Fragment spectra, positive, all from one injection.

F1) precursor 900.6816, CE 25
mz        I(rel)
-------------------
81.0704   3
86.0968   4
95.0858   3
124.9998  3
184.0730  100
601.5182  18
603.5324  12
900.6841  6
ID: Probably PC O-46:8, C54H94NO7P, as [M+H]+. Estimated probability 0.81. Eluted at 11.4 min.
Annotated peaks: 900.6841 C54H95NO7P+ (precursor); 601.5182 C39H69O4+; 184.0730 C5H15NO4P+; 86.0968 C5H12N+

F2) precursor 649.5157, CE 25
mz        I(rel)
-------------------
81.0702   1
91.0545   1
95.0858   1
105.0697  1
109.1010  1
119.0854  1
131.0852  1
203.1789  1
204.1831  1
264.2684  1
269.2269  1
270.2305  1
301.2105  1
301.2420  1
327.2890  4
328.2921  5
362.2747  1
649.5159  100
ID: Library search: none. Formula: undetermined. Small ions: 131.0852 C10H11+, 119.0854 C9H11+, 109.1010 C8H13+, 105.0697 C8H9+, 95.0858 C7H11+, 91.0545 C7H7+, 81.0702 C6H9+. Eluted at 11.5 min.

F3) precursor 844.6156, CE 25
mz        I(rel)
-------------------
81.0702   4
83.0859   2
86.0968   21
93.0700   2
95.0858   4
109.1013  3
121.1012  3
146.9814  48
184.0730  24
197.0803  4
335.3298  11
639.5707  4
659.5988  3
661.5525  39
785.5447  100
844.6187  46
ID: A weak lead: PC O-40:5, C48H88NO7P, [M+Na]+. Another ion of the same compound would help confirm this. Estimated probability 0.52. Eluted at 11.4 min.
Annotated peaks: 844.6187 C48H88NNaO7P+ (precursor); 785.5447 C45H79NaO7P+ (loss of C3H9N); 335.3298 C21H44NaO+; 146.9814 C2H5NaO4P+; 95.0858 C7H11+; 86.0968 C5H12N+; 81.0702 C6H9+

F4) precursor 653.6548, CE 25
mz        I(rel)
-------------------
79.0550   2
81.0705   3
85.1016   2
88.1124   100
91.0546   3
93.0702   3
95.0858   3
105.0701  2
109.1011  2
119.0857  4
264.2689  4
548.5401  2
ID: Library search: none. Candidate ion formulas, none certain: C41H85N2O3+ 0.71. The first would be C41H84N2O3 as [M+H]+. If C41H85N2O3+: peaks explained: 119.0857 C9H11+, 88.1124 C5H14N+. Eluted at 11.1 min.

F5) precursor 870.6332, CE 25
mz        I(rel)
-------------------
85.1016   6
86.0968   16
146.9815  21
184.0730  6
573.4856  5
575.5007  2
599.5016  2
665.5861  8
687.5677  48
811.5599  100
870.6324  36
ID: Probably PC O-42:6, C50H90NO7P, as [M+Na]+. Another ion of the same compound would help confirm this. Estimated probability 0.77. Eluted at 11.3 min.
Annotated peaks: 870.6324 C50H90NNaO7P+ (precursor); 811.5599 C47H81NaO7P+ (loss of C3H9N); 573.4856 C35H66NaO4+; 146.9815 C2H5NaO4P+; 86.0968 C5H12N+; 85.1016 C6H13+

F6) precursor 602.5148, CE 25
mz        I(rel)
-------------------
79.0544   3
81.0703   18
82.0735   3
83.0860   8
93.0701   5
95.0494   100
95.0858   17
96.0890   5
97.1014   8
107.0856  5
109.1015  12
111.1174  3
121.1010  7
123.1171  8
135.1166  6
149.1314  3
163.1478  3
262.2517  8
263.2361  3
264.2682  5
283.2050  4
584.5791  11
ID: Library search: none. Candidate ion formulas, none certain: C38H68NO4+ 0.58. The first would be C38H64O4 as [M+NH4]+. If C38H68NO4+: main product ions: 283.2050 C20H27O+, 264.2682 C18H34N+, 135.1166 C10H15+, 123.1171 C9H15+, 121.1010 C9H13+, 109.1015 C8H13+, 107.0856 C8H11+, 97.1014 C7H13+, 95.0858 C7H11+, 95.0494 C6H7O+, 93.0701 C7H9+, 83.0860 C6H11+, 81.0703 C6H9+. Eluted at 11.5 min.

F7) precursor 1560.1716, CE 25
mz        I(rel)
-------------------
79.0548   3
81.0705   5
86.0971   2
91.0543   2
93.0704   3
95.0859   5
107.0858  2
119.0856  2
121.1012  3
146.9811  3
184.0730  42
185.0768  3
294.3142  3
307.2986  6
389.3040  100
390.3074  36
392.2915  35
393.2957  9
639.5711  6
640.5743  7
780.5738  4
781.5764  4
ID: Probably PE O-40:5, C45H82NO7P, as [2M+H]+. Another ion of the same compound would help confirm this. Estimated probability 0.82. Eluted at 11.5 min.
Annotated peaks: 392.2915 C20H43NO4P+; 389.3040 C25H41O3+; 184.0730 C5H15NO4P+; 95.0859 C7H11+; 81.0705 C6H9+

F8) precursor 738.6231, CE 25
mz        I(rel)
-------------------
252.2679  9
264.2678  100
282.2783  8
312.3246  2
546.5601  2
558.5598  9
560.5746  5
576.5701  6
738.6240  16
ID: Ion formula probably C44H84NO7+. Another ion of the same compound would help confirm this. Eluted at 11.3 min.

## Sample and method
Species: Mus musculus
Instrument: Thermo Q Exactive Plus Orbitrap
Treatment: 24 h fasting then N-acetylcysteine
Material: liver
Time: 3 h NAC
Genotype: wild type
Method: positive mode, reversed phase C18
This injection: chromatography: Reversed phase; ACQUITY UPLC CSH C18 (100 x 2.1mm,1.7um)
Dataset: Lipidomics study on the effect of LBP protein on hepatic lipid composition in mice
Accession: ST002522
